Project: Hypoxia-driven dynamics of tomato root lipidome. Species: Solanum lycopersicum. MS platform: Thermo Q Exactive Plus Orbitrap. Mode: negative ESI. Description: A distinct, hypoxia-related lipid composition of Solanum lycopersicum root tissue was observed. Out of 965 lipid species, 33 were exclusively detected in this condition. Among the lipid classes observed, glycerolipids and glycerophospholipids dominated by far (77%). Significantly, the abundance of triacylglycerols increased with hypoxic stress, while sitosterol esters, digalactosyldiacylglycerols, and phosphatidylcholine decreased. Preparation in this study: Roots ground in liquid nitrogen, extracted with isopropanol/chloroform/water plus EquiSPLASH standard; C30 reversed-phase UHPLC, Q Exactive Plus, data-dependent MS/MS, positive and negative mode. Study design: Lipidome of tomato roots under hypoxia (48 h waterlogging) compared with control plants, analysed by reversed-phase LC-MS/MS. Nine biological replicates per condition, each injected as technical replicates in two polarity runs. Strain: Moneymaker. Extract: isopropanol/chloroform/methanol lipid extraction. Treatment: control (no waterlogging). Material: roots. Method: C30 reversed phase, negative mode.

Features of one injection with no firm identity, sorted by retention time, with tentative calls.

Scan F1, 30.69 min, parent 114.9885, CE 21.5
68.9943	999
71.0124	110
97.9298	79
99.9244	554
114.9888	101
Likely inorganic or metal-containing ion. This scan alone may not settle the call. Confidence 0.78. The spectrum may be mixed.

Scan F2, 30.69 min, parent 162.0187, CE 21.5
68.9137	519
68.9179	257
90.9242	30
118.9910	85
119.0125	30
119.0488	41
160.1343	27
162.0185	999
Likely inorganic or metal-containing ion. Confidence 0.65.

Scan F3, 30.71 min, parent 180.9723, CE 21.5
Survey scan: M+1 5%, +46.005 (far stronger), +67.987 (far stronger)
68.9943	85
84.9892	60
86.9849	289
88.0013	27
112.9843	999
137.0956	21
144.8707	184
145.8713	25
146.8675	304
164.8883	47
Likely inorganic or metal-containing ion. Confidence 0.80.

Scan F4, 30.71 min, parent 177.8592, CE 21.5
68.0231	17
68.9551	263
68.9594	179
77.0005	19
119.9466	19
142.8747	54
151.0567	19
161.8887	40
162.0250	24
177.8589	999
Likely inorganic or metal-containing ion. Confidence 0.80.

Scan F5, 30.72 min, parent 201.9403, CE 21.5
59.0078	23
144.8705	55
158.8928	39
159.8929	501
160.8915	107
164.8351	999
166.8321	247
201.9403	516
Likely inorganic or metal-containing ion. Confidence 0.80. The spectrum may be mixed.

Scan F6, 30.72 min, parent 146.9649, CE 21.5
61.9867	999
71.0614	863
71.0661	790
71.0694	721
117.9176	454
Likely inorganic or metal-containing ion. This scan alone may not settle the call. Confidence 0.78. The spectrum may be mixed.

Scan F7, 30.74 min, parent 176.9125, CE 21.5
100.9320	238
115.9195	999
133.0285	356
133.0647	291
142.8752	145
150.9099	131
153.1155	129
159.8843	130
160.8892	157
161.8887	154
Likely inorganic or metal-containing ion. Confidence 0.80.

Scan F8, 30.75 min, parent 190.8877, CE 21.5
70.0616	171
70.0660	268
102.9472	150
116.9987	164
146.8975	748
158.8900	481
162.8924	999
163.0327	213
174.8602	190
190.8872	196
Likely inorganic or metal-containing ion. Confidence 0.80. The spectrum may be mixed.

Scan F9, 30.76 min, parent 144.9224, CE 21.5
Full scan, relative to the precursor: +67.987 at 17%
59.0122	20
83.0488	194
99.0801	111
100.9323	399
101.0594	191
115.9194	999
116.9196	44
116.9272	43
Likely inorganic or metal-containing ion. Confidence 0.80.

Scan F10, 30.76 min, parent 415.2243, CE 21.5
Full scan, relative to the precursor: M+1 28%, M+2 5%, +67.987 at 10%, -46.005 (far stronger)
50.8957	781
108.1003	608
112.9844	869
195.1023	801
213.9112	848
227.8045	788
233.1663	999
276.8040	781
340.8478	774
Ion formula probably C23H31N2O5-. Another ion of the same compound would help confirm this. Some main peaks are unassigned, so the spectrum may be mixed.

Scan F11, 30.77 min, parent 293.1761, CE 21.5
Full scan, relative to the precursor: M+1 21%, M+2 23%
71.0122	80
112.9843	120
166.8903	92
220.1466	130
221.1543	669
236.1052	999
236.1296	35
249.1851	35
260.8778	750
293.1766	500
Ion C17H25O4-, likely [M-H]- of C17H26O4; structure open. This scan alone may not settle the call. Confidence 0.86.
Peak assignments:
- 293.1766 = C17H25O4- (precursor)
- 236.1052 = C13H16O4-•
- 221.1543 = C14H21O2- (C3H4O2 lost)
- 220.1466 = C14H20O2-•

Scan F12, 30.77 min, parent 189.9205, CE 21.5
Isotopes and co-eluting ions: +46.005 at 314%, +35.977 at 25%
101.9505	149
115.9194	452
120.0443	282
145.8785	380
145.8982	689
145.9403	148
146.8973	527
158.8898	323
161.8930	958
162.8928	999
Likely inorganic or metal-containing ion. Confidence 0.80.

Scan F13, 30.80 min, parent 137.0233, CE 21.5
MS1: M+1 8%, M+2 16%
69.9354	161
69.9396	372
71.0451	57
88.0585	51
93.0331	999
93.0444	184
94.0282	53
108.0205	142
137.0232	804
Precursor loses CO2 to 93.0331.

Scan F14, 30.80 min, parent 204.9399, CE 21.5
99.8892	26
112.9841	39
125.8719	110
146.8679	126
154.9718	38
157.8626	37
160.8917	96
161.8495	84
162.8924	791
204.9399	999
Likely inorganic or metal-containing ion. Confidence 0.80.

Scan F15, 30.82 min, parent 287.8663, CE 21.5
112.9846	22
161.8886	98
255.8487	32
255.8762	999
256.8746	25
Likely inorganic or metal-containing ion. This scan alone may not settle the call. Confidence 0.78.

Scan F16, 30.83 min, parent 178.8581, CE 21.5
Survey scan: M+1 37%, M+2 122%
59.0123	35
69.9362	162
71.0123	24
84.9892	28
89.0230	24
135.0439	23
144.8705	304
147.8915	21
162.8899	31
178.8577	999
Likely inorganic or metal-containing ion. This scan alone may not settle the call. Confidence 0.78.

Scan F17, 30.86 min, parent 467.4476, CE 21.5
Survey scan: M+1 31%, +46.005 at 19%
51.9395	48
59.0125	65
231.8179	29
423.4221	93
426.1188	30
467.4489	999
Ion formula probably C30H59O3-.

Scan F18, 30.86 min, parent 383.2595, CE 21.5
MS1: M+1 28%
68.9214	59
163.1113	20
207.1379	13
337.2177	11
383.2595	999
Ion C25H35O3-, likely [M-H]- of C25H36O3; structure open.

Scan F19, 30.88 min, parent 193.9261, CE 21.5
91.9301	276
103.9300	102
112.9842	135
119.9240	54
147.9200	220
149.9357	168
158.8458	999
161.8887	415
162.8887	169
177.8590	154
Likely inorganic or metal-containing ion. Confidence 0.80. The spectrum may be mixed.

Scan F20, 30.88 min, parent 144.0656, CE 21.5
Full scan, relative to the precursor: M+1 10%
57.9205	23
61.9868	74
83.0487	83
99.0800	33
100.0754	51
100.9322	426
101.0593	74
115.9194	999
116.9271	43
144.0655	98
Likely inorganic or metal-containing ion. Confidence 0.80.

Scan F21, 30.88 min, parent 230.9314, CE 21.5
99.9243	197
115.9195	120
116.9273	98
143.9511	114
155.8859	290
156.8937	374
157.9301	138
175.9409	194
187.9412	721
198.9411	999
Likely inorganic or metal-containing ion. Confidence 0.80.

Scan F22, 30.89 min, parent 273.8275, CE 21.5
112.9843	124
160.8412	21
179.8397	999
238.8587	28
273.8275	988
Likely inorganic or metal-containing ion. This scan alone may not settle the call. Confidence 0.78.

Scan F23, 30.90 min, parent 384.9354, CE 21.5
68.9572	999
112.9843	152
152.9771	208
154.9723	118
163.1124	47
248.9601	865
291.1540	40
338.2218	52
Likely inorganic or metal-containing ion. Confidence 0.65. The spectrum may be mixed.

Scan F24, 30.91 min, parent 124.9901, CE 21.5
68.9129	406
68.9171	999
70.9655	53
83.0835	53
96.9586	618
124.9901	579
Likely inorganic or metal-containing ion. Confidence 0.65.

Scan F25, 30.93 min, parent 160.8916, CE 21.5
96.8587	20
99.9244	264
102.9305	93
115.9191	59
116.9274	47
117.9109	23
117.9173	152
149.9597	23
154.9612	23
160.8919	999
Likely inorganic or metal-containing ion. Confidence 0.80. The spectrum may be mixed.

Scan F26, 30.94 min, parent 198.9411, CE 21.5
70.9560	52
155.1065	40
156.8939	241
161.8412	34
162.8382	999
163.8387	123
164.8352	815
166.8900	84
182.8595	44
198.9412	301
Likely inorganic or metal-containing ion. Confidence 0.80. The spectrum may be mixed.

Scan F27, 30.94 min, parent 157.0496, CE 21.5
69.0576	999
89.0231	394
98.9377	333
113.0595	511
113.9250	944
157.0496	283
Likely inorganic or metal-containing ion. This scan alone may not settle the call. Confidence 0.78. The spectrum may be mixed.

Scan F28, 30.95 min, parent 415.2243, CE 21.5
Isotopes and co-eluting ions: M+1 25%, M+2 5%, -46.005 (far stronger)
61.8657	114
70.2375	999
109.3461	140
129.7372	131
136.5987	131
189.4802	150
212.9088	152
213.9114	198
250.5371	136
Ion formula probably C23H31N2O5-. Another ion of the same compound would help confirm this. Some main peaks are unassigned, so the spectrum may be mixed.

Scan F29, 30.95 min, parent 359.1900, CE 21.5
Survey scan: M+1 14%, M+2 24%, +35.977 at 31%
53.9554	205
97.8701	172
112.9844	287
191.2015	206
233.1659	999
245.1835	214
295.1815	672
Candidate ion formulas, none certain: C21H28ClN2O- (44% of fragment height).

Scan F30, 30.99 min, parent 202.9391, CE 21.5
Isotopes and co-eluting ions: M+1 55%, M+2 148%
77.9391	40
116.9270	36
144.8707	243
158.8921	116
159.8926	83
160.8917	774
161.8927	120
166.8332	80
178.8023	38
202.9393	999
Likely inorganic or metal-containing ion. Confidence 0.80.
